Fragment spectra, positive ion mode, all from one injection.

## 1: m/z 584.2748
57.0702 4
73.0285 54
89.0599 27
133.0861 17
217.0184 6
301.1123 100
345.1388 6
Fragments with one fitting formula: 133.0861 C6H13O3+, 89.0599 C4H9O2+, 73.0285 C3H5O2+. Eluted at 1224 s.

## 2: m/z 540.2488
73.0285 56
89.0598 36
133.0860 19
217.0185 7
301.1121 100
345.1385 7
Ranked ion formulas (unconfirmed): C23H44NO9P2+ 0.39; C28H40NNaO6P+ 0.12. Fragments with one fitting formula: 89.0598 C4H9O2+, 73.0285 C3H5O2+. Eluted at 1225 s.

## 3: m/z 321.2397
57.0701 8 C4H9+
67.0543 6 C5H7+
69.0701 9 C5H9+
81.0700 12 C6H9+
83.0857 10 C6H11+
95.0858 18 C7H11+
97.1013 5 C7H13+
105.0794 5
109.1013 17 C8H13+
121.1012 9 C9H13+
123.1169 6 C9H15+ (loss of C9H19NaO3)
184.8890 7
195.1485 5
200.9521 4
206.8060 5
277.2136 10 C16H30NaO2+ (loss of C2H4O)
289.2126 5
292.8708 5
303.3044 5
321.2404 100 precursor
Ion formula probably C18H34NaO3+. This spectrum alone may not be enough to confirm it. (p = 0.64). Eluted at 1226 s.
Chance of each structure for C18H34O3 [M+Na]+: FA 18:1+1O, CCCCCCCCC1OC1CCCCCCCC(=O)O 0.15; something else 0.85

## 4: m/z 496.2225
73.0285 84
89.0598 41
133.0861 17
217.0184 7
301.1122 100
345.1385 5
Ranked ion formulas (unconfirmed): C21H40NO8P2+ 0.47; C21H38NO10S+ 0.09. Fragments with one fitting formula: 133.0861 C6H13O3+, 89.0598 C4H9O2+, 73.0285 C3H5O2+. Eluted at 1226 s.

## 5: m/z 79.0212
61.0108 21 C2H5S+ (loss of H2O)
62.0186 5
62.9901 2
63.9979 63
79.0212 100 precursor
Best structure, with high confidence: Dimethyl sulfoxide, C[S+](C)[O-] (C2H6OS, [M+H]+). (p = 0.90). Eluted at 1230 s.
Chance of each structure for C2H6OS [M+H]+: Dimethyl sulfoxide, C[S+](C)[O-] 0.90; something else 0.10

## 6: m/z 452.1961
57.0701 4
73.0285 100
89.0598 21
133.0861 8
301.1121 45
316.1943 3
Ranked ion formulas (unconfirmed): C19H36NO7P2+ 0.72. Top candidate: [M+H]+ of C19H35NO7P2. Under C19H36NO7P2+: fragment formulas: 301.1121 C14H23O3P2+, 133.0861 C6H13O3+, 89.0598 C4H9O2+, 73.0285 C3H5O2+, 57.0701 C4H9+. Eluted at 1230 s.

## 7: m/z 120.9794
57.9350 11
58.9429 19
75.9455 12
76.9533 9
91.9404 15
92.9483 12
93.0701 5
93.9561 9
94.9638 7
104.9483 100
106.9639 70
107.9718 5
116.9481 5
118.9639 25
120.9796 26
Reads as inorganic or metal-containing ion. (p = 0.80). Eluted at 1232 s.

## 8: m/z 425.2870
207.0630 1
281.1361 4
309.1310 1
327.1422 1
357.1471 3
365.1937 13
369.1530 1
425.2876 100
Composition C22H42NaO6+; not identified further. This ion alone may not settle the call. Eluted at 1233 s.

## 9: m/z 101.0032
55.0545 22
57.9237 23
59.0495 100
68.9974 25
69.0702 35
Composition C2H6NaOS+; not identified further. This ion alone may not settle the call. Eluted at 1234 s.

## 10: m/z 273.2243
55.0545 100 C4H7+
57.0702 58 C4H9+
62.9901 11 CH3OS+
69.0700 5 C5H9+
71.0857 58 C5H11+
83.0857 5 C6H11+ (loss of C10H22OS)
85.1013 33 C6H13+ (loss of C10H20OS)
87.0266 7 C4H7S+ (loss of C12H26O)
90.9768 9
97.1014 4
105.0371 14 C4H9OS+ (loss of C12H24)
105.0700 3
129.0185 3
157.1013 5
213.1277 6
217.1623 7 C12H25OS+ (loss of C4H8)
219.1779 24 C12H27OS+ (loss of C4H6)
255.1744 3
273.2240 22 precursor
Likely formula C16H32OS ([M+H]+, ion C16H33OS+). (p = 0.80). Eluted at 1234 s.

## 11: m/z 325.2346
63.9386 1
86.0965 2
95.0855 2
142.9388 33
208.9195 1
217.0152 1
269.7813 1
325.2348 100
Composition C17H34NaO4+; not identified further. This ion alone may not settle the call. Eluted at 1235 s.

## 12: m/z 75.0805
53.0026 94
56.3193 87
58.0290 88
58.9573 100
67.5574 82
Likely formula C4H10O ([M+H]+, ion C4H11O+). Eluted at 1235 s.

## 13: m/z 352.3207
57.0702 13 C4H9+
67.0545 49 C5H7+
69.0700 21 C5H9+
71.0856 14 C5H11+
81.0700 89 C6H9+
83.0857 20 C6H11+
93.0701 9 C7H9+
95.0857 100 C7H11+
97.1013 18 C7H13+
107.0856 13 C8H11+
109.1014 59 C8H13+
121.1014 15 C9H13+
123.1171 40 C9H15+
135.1171 10 C10H15+
137.1328 17 C10H17+
141.1275 21 C9H17O+
149.1325 11 C11H17+
151.1482 10 C11H19+
161.1327 12 C12H17+ (loss of C10H25NO2)
299.2731 9 C22H35+ (loss of 2 H2O + NH3)
317.2830 13 C22H37O+ (loss of H2O + NH3)
335.2948 44 C22H39O2+ (loss of NH3)
Likely formula C22H38O2 ([M+NH4]+, ion C22H42NO2+). (p = 0.84). Eluted at 1235 s.

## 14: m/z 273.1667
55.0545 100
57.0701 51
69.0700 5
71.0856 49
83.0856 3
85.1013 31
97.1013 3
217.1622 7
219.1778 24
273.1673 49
Fragments with one fitting formula: 85.1013 C6H13+, 71.0856 C5H11+, 69.0700 C5H9+, 57.0701 C4H9+, 55.0545 C4H7+. Eluted at 1237 s.

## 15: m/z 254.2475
57.0701 38 C4H9+ (loss of C12H23NO)
69.0700 64 C5H9+ (loss of C11H23NO)
71.0857 22 C5H11+ (loss of C11H21NO)
81.0700 30 C6H9+ (loss of C10H23NO)
83.0856 89 C6H11+ (loss of C10H21NO)
95.0856 35 C7H11+ (loss of C9H21NO)
97.0651 24 C6H9O+ (loss of C10H23N)
97.1013 74 C7H13+ (loss of C9H19NO)
100.0758 25 C5H10NO+ (loss of C11H22)
109.1013 24 C8H13+ (loss of C8H19NO)
111.0805 20 C7H11O+ (loss of C9H21N)
111.1169 29 C8H15+ (loss of C8H17NO)
114.0915 37 C6H12NO+ (loss of C10H20)
121.1013 26 C9H13+ (loss of C7H19NO)
123.1169 21 C9H15+ (loss of C7H17NO)
128.1071 26 C7H14NO+ (loss of C9H18)
135.1168 39 C10H15+ (loss of C6H17NO)
149.1326 34
163.1484 26
219.2108 62 C16H27+ (loss of H2O + NH3)
237.2213 41 C16H29O+ (loss of NH3)
254.2479 100 precursor
Likely formula C16H31NO ([M+H]+, ion C16H32NO+). (p = 0.75). Eluted at 1237 s.

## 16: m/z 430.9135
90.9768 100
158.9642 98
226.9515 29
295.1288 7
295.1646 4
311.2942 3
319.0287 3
Likely salt cluster ion: C6H6O12Na7+. (p = 0.84). Eluted at 1238 s.

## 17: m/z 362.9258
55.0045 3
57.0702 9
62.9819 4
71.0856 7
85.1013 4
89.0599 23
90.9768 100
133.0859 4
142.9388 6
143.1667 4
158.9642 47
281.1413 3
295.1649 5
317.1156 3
Likely salt cluster ion: C5H5O10Na6+. (p = 0.94). Eluted at 1238 s.

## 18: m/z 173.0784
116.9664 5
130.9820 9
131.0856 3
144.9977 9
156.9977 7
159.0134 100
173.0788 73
Ion formula probably C6H14NaO4+. This ion alone may not settle the call. Eluted at 1239 s.

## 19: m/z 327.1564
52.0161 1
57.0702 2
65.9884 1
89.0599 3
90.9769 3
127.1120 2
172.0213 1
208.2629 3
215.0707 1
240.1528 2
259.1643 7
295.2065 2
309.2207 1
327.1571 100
Ion formula probably C18H24NaO4+. This scan alone may not settle the call. Eluted at 1239 s.

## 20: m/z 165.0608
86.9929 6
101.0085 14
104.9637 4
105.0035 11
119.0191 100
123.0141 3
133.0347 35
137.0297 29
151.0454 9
Likely magnesium adduct ion: MgC4H13O5+. (p = 0.94). Eluted at 1240 s.

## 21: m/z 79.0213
61.0109 22 C2H5S+ (loss of H2O)
62.0187 5
62.9901 2
63.9979 65
79.0213 100 precursor
Best structure, with high confidence: Dimethyl sulfoxide, C[S+](C)[O-] (C2H6OS, [M+H]+). (p = 0.90). Eluted at 1241 s.
Chance of each structure for C2H6OS [M+H]+: Dimethyl sulfoxide, C[S+](C)[O-] 0.90; something else 0.10

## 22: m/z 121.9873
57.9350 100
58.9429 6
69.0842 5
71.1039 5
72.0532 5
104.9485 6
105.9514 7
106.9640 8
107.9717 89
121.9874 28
Reads as inorganic or metal-containing ion. (p = 0.80). Eluted at 1244 s.

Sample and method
Instrument: Q Exactive HF
Sample: material: river surface water; setting: river, Luxembourg monitoring; method: LC-HRMS Q Exactive HF, positive mode; extract: solid-phase extraction (HLB disk), acetonitrile/water 10:90
Dataset: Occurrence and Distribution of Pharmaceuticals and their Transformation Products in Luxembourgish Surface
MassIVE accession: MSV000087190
